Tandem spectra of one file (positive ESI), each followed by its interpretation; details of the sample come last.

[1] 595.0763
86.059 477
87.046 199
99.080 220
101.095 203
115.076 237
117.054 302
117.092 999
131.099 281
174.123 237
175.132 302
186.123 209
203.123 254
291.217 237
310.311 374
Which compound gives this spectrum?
By mass alone: 117.054 C5H9O3+, 115.076 C6H11O2+, 86.059 C4H8NO+. Formula: undetermined. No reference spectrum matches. RT = 526 s

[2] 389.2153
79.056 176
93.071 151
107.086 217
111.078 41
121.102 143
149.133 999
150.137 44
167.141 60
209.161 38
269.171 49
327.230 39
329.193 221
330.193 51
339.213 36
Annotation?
Tentative composition C19H33O8+. This ion alone may not settle the call. RT = 314 s.
Peak formulas, by exact mass: 329.193 C17H29O6+ (loss of C2H4O2) | 149.133 C11H17+

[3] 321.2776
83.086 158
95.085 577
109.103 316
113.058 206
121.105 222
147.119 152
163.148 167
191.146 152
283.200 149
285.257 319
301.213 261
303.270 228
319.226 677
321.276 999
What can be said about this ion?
Composition C21H37O2+; not identified further. RT = 320 s

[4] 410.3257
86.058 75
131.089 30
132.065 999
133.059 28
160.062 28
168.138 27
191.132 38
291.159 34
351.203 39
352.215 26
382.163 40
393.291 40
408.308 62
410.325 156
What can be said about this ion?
Ion C24H44NO4+, likely [M+H]+ of C24H43NO4; structure open. A better scan would help confirm this. RT = 355 s.
Peak formulas, by exact mass: 410.325 C24H44NO4+ (precursor) | 132.065 C5H10NO3+

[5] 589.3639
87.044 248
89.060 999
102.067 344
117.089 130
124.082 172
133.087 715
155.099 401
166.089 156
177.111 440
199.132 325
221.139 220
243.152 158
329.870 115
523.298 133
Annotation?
Tentative composition C24H53N4O12+. RT = 248 s.
Structure candidates for C24H49N3O12 [M+NH4]+, most likely first: [N-]=[N+]=NCCOCCOCCOCCOCCOCCOCCOCCOCCOCCOCCOCCO: 48% | something else: 52%
Peak formulas, by exact mass: 523.298 C22H43N4O10+ (loss of C2H10O2) | 199.132 C11H19O3+ | 177.111 C8H17O4+ | 89.060 C4H9O2+ | 87.044 C4H7O2+

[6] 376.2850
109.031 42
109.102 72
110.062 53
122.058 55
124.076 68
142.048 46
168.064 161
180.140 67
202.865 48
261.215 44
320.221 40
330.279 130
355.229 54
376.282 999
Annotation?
Tentative composition C23H38NO3+. RT = 395 s

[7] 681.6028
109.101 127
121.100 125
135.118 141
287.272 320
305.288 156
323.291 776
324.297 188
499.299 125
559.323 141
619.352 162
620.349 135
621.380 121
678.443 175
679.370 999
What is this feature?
Tentative composition C42H81O6+. Some main peaks are unassigned, so the spectrum may be mixed. RT = 400 s

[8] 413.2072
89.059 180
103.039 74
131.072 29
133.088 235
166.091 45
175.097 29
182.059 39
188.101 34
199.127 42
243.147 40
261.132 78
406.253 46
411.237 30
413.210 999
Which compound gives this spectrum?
By mass alone: 103.039 C4H7O3+, 89.059 C4H9O2+. Often a marker: 89.059 (polyethylene glycol unit); isomers are possible. Formula: undetermined. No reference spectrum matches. RT = 195 s

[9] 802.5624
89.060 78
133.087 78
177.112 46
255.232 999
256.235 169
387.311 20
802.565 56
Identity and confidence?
By mass alone: 89.060 C4H9O2+. Formula: undetermined. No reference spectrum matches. RT = 409 s

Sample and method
Organism or sample type: Homo sapiens
MS platform: maXis impact HD
Material: stool (fecal swab)
Method: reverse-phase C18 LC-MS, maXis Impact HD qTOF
Extract: 90% ethanol-water
Dataset: American Gut Phase 1 - Metabolomics
Repository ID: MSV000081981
